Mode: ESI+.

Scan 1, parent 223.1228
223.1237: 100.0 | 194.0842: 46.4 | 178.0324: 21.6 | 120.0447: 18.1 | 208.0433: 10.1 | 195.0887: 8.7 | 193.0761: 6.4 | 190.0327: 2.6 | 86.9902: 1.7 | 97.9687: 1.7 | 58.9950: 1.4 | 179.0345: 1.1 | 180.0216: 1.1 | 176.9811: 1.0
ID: Likely formula C15H14N2 ([M+H]+, ion C15H15N2+). Elutes at 803 s.

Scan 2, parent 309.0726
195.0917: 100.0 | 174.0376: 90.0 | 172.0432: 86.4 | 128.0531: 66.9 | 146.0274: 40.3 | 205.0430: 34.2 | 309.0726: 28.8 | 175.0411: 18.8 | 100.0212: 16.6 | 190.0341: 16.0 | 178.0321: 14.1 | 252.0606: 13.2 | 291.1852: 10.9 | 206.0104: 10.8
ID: Unassigned. Elutes at 812 s.

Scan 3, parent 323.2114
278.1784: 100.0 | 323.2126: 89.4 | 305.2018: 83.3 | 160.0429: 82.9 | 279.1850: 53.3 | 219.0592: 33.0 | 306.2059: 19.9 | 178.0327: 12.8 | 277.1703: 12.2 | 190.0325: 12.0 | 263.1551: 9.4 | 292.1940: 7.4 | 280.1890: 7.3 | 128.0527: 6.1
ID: Likely formula C21H26N2O ([M+H]+, ion C21H27N2O+). (p = 0.82). Elutes at 813 s.
Peak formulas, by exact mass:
- 263.1551 C18H19N2+
- 277.1703 C19H21N2+
- 278.1784 C19H22N2+•
- 279.1850 C19H23N2+
- 305.2018 C21H25N2+
- 323.2126 precursor

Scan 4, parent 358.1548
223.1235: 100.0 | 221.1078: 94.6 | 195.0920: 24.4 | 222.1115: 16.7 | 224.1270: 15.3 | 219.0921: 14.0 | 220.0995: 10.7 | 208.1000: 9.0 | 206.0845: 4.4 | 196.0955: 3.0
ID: Ranked ion formulas (unconfirmed): C22H20N3O2+, score 0.82. The first would be C22H19N3O2 as [M+H]+. If C22H20N3O2+: assigned ions: 223.1235 C15H15N2+, 221.1078 C15H13N2+, 219.0921 C15H11N2+, 195.0920 C13H11N2+. Elutes at 816 s.

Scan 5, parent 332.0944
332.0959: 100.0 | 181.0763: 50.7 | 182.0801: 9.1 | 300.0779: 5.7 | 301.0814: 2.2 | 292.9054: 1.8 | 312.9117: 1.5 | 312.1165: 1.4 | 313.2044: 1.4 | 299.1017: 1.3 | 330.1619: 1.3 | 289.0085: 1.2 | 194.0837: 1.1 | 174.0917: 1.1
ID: Ranked ion formulas (unconfirmed): C17H18NO4S+, score 0.11. Elutes at 824 s.

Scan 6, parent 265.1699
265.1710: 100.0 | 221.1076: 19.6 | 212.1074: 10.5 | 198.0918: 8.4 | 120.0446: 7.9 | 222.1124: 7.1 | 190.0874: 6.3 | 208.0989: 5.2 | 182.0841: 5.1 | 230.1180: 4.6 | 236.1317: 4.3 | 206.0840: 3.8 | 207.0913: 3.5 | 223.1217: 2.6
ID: Best ion formula, uncertain: C18H21N2+. Elutes at 827 s.

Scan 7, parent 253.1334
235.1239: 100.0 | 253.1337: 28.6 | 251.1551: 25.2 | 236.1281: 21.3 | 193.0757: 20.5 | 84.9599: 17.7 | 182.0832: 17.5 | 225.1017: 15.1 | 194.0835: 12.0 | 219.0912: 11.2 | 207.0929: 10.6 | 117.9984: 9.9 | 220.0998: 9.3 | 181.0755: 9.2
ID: Likely formula C16H16N2O ([M+H]+, ion C16H17N2O+). (p = 0.89). Elutes at 836 s.
Peak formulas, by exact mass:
- 181.0755 C12H9N2+
- 182.0832 C12H10N2+•
- 193.0757 C13H9N2+
- 194.0835 C13H10N2+•
- 207.0929 C14H11N2+
- 219.0912 C15H11N2+
- 225.1017 C14H13N2O+
- 235.1239 C16H15N2+
- 253.1337 precursor

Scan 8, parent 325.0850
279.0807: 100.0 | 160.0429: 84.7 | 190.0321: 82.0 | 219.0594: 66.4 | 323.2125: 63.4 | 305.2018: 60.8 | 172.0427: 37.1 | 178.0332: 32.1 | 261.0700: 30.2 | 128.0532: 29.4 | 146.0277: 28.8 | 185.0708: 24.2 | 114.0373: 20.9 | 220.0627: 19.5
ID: Best ion formula, uncertain: C14H17N2O5S+. (p = 0.64). Elutes at 847 s.
Peak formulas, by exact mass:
- 114.0373 C5H8NS+
- 128.0532 C6H10NS+
- 146.0277 C5H8NO2S+
- 160.0429 C6H10NO2S+
- 172.0427 C7H10NO2S+
- 178.0332 C9H8NOS+
- 185.0708 C11H9N2O+
- 190.0321 C10H8NOS+
- 219.0594 C11H11N2OS+
- 261.0700 C13H13N2O2S+
- 279.0807 C13H15N2O3S+

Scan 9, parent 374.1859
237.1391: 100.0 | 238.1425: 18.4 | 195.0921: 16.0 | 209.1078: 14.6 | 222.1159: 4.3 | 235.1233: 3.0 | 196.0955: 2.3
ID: Best ion formula, uncertain: C23H24N3O2+. (p = 0.56). Elutes at 848 s.
Peak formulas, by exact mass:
- 195.0921 C13H11N2+
- 209.1078 C14H13N2+
- 237.1391 C16H17N2+

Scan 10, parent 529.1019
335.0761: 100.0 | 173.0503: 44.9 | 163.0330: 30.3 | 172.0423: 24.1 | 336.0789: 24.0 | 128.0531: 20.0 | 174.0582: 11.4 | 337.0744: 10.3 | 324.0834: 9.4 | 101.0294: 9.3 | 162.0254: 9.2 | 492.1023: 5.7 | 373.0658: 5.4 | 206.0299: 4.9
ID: Best ion formula, uncertain: C24H25N4O4S3+. Another ion of the same compound would help confirm this. (p = 0.65). Elutes at 852 s.
Peak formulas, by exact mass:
- 128.0531 C6H10NS+
- 163.0330 C8H7N2S+
- 172.0423 C7H10NO2S+
- 173.0503 C5H9N4OS+
- 174.0582 C7H12NO2S+
- 206.0299 C7H12NO2S2+
- 373.0658 C21H13N2O3S+

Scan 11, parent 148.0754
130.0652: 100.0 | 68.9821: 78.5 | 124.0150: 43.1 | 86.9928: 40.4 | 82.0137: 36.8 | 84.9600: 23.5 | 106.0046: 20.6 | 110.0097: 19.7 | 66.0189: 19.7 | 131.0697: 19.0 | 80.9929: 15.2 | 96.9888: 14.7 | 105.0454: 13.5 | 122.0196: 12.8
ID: Likely formula C9H9NO ([M+H]+, ion C9H10NO+). Much of the strong signal is not assigned to this ion. Elutes at 853 s.

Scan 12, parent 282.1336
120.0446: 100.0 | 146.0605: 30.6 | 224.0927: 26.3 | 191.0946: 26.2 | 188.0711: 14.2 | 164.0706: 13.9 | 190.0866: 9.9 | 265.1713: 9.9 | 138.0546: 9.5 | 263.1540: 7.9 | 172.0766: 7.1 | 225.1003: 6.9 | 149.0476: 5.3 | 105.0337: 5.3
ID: Ranked ion formulas (unconfirmed): C14H20NO5+, score 0.61. If C14H20NO5+: fragments: 224.0927 C11H14NO4+, 190.0866 C11H12NO2+, 188.0711 C11H10NO2+, 172.0766 C11H10NO+, 164.0706 C9H10NO2+, 146.0605 C9H8NO+, 138.0546 C7H8NO2+, 120.0446 C7H6NO+, 105.0337 C7H5O+. Elutes at 854 s.

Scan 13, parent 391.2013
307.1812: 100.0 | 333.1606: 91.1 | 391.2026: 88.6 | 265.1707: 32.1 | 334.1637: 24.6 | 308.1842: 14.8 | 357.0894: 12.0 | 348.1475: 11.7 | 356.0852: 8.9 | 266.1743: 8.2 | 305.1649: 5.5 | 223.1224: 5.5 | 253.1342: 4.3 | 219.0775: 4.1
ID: Ranked ion formulas (unconfirmed): C24H27N2O3+, score 0.39. Elutes at 859 s.

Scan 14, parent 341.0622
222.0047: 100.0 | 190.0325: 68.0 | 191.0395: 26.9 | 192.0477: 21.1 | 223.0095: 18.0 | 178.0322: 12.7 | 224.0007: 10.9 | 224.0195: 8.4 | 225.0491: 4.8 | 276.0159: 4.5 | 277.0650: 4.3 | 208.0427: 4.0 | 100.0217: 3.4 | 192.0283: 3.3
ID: Likely formula C14H16N2O4S2 ([M+H]+, ion C14H17N2O4S2+). Likely class: Carboxylic acids and derivatives. (p = 0.88). Elutes at 861 s.
Peak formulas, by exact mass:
- 178.0322 C9H8NOS+
- 190.0325 C10H8NOS+
- 191.0395 C10H9NOS+•
- 192.0477 C10H10NOS+
- 222.0047 C10H8NOS2+
- 224.0007 C9H6NO4S+
- 224.0195 C10H10NOS2+
- 276.0159 C13H10NO2S2+
- 277.0650 C13H13N2O3S+

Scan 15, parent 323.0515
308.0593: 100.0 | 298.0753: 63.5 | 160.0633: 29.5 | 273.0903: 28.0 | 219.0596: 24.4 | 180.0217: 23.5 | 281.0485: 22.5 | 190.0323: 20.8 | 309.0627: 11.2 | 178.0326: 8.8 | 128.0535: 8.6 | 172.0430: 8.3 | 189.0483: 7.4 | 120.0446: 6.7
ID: Composition C14H15N2O3S2+; not identified further. A better scan would help confirm this. Much of the strong signal is not assigned to this ion. Elutes at 863 s.

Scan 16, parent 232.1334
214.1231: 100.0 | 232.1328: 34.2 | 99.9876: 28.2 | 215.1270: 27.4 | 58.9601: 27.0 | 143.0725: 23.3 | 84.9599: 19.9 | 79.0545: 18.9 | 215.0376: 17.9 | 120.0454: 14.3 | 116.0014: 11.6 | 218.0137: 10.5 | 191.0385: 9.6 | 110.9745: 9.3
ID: Neutral losses: H2O to 214.1231. Ranked ion formulas (unconfirmed): C14H18NO2+, score 0.91. The first would be C14H17NO2 as [M+H]+. If C14H18NO2+: fragments: 214.1231 C14H16NO+, 120.0454 C7H6NO+, 79.0545 C6H7+. Elutes at 864 s.

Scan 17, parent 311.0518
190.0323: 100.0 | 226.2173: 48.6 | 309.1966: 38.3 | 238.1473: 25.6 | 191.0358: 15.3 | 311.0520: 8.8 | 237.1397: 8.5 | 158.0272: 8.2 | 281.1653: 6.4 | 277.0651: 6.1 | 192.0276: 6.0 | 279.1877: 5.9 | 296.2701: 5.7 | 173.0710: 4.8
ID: Composition C13H15N2O3S2+; not identified further. A better scan would help confirm this. Much of the strong signal is not assigned to this ion. Elutes at 866 s.

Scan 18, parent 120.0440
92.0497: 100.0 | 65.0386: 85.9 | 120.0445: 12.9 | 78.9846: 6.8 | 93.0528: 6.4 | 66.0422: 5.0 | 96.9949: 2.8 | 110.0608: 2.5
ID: [M+H-H2O]+ of C7H7NO2; probably 2-Aminobenzoic acid, Nc1ccccc1C(=O)O or a near isomer. (p = 0.75). Elutes at 867 s.
Peak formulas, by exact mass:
- 65.0386 C5H5+
- 92.0497 C6H6N+
- 120.0445 precursor
Structure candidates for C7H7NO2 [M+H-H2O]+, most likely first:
- 2-Aminobenzoic acid, Nc1ccccc1C(=O)O, p=0.47
- something else, p=0.53

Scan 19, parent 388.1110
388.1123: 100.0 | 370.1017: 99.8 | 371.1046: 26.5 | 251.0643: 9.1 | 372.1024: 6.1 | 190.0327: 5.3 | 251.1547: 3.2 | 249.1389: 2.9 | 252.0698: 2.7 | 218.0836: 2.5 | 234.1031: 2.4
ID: Neutral losses: H2O to 370.1017. Ranked ion formulas (unconfirmed): C19H19FN3O3S+, score 0.47; C22H18N3O2S+, score 0.21. Elutes at 870 s.

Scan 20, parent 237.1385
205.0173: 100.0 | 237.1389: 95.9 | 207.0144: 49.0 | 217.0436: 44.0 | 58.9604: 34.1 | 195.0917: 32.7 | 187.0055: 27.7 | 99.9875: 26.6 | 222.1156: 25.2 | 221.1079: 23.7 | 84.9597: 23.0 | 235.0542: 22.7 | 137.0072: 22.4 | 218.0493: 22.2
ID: Neutral losses: C3H6 to 195.0917. Elutes at 877 s.

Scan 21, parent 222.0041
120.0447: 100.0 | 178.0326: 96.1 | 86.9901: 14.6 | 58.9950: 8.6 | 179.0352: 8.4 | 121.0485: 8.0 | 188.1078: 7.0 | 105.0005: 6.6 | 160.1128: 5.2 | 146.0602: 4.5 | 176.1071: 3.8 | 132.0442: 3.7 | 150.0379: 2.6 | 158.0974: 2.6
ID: Ranked ion formulas (unconfirmed): C10H8NOS2+, score 0.83. The first would be C10H7NOS2 as [M+H]+. If C10H8NOS2+: assigned ions: 178.0326 C9H8NOS+, 146.0602 C9H8NO+, 120.0447 C7H6NO+, 86.9901 C3H3OS+, 58.9950 C2H3S+. Elutes at 889 s.

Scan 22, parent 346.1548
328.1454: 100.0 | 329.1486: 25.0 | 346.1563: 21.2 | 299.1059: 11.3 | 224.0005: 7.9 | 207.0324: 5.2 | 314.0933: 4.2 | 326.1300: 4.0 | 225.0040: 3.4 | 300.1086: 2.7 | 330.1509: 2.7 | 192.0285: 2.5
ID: Best ion formula, uncertain: C21H20N3O2+. (p = 0.72). Elutes at 889 s.
Peak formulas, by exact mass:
- 328.1454 C21H18N3O+
- 346.1563 precursor

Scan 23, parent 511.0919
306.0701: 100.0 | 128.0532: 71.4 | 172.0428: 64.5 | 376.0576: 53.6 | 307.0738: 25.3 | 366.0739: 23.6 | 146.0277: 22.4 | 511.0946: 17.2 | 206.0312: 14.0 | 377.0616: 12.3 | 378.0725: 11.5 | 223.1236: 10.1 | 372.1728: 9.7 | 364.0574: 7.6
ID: Likely formula C24H22N4O3S3 ([M+H]+, ion C24H23N4O3S3+). (p = 0.77). Elutes at 891 s.
Peak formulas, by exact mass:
- 128.0532 C6H10NS+
- 146.0277 C5H8NO2S+
- 172.0428 C7H10NO2S+
- 206.0312 C7H12NO2S2+
- 306.0701 C17H12N3OS+
- 364.0574 C19H14N3OS2+
- 366.0739 C19H16N3OS2+
- 376.0576 C20H14N3OS2+
- 378.0725 C20H16N3OS2+
- 511.0946 precursor

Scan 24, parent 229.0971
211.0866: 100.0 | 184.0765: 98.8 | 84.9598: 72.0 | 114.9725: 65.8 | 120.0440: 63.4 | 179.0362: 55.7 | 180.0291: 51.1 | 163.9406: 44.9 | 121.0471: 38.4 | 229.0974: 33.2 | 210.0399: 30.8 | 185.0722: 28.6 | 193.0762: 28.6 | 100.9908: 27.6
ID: Neutral losses: H2O to 211.0866, 2 H2O to 193.0762, CH3NO to 184.0765. Elutes at 892 s.

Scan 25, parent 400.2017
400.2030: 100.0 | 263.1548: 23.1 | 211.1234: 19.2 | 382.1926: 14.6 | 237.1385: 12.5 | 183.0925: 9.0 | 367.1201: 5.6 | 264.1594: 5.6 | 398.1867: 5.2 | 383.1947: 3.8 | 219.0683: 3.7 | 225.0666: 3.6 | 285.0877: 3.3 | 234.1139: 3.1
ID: Best ion formula, uncertain: C25H26N3O2+. (p = 0.56). Elutes at 897 s.
Peak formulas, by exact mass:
- 183.0925 C12H11N2+
- 211.1234 C14H15N2+
- 219.0683 C15H9NO+•
- 225.0666 C13H9N2O2+
- 237.1385 C16H17N2+
- 263.1548 C18H19N2+
- 382.1926 C25H24N3O+
- 400.2030 precursor

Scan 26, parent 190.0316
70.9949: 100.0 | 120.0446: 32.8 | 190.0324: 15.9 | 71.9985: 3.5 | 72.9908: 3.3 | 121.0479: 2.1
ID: Best ion formula, uncertain: C10H8NOS+. (p = 0.84). Elutes at 912 s.
Peak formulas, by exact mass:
- 70.9949 C3H3S+
- 120.0446 C7H6NO+
- 190.0324 precursor

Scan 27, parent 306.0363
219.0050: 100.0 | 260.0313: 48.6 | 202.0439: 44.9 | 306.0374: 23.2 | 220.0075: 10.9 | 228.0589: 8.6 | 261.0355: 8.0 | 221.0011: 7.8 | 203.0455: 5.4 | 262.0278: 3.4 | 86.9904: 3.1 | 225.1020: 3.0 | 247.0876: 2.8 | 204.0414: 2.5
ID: Likely formula C13H11N3O2S2 ([M+H]+, ion C13H12N3O2S2+). (p = 0.83). Elutes at 918 s.
Peak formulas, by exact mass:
- 202.0439 C10H8N3S+
- 219.0050 C10H7N2S2+
- 228.0589 C12H10N3S+
- 260.0313 C12H10N3S2+
- 306.0374 precursor
Structure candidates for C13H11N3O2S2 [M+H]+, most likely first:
- O=C(O)C1CSC(c2nc3cc4c(cc3s2)NCC4)=N1, p=0.29
- something else, p=0.71

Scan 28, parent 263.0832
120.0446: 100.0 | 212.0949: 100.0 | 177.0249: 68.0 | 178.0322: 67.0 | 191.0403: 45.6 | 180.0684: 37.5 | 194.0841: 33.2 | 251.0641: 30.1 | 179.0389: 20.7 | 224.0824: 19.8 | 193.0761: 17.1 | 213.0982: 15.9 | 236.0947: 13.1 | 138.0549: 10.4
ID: Best ion formula, uncertain: C13H15N2O2S+. Another ion of the same compound would help confirm this. (p = 0.67). Elutes at 923 s.
Peak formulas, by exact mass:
- 120.0446 C7H6NO+
- 138.0549 C7H8NO2+
- 177.0249 C9H7NOS+•
- 178.0322 C9H8NOS+
- 180.0684 C12H8N2+•
- 191.0403 C10H9NOS+•
- 193.0761 C13H9N2+
- 194.0841 C13H10N2+•
- 212.0949 C13H12N2O+•

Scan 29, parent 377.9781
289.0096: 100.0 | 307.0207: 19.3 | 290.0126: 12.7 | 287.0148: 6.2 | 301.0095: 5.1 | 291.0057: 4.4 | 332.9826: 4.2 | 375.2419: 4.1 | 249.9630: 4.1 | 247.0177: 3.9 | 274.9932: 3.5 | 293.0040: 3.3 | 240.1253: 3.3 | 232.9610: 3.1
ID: Probably not a sample metabolite as such: iron adduct ion, FeC12H15O8Cl+. (p = 0.82). Elutes at 925 s.

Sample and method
Species: Pseudomonas protegens
MS platform: maXis
Preparation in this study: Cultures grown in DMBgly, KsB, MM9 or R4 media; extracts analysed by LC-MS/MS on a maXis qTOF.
Strain: Pf5
Medium: DMBgly
Study: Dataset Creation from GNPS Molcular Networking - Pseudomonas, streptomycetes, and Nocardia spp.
